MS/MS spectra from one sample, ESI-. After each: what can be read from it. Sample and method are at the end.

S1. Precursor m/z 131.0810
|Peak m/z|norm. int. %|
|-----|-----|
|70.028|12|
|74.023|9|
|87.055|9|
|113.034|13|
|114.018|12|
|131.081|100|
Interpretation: Ion formula probably C5H11N2O2-. Estimated probability 0.76. The spectrum may be mixed. RT 9.0 min. Energy setting: 30.
Fragment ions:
- 70.028: C3H4NO- (loss of C2H7NO)
- 74.023: C2H4NO2- (loss of C3H7N)
- 87.055: C3H7N2O- (loss of C2H4O)
- 131.081: precursor

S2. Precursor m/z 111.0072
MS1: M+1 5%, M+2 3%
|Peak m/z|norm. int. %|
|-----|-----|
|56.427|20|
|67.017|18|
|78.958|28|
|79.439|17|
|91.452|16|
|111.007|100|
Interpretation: Likely formula C5H4O3 ([M-H]-, ion C5H3O3-). RT 9.0 min. Energy setting: 30.

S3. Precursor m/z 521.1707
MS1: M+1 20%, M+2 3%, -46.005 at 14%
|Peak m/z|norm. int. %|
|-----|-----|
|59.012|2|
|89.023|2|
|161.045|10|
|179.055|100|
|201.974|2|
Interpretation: Ion formula probably C18H33O17-. Estimated probability 0.67. RT 9.1 min. Energy setting: 30.
Fragment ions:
- 161.045: C6H9O5-
- 179.055: C6H11O6-

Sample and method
Organism or sample type: Homo sapiens
Acquired on: Thermo Q Exactive Plus Orbitrap
Sample: material: jejunum lumen supernatant; method: HILIC, negative mode; time: time point 8; factor: Time point 8
Project: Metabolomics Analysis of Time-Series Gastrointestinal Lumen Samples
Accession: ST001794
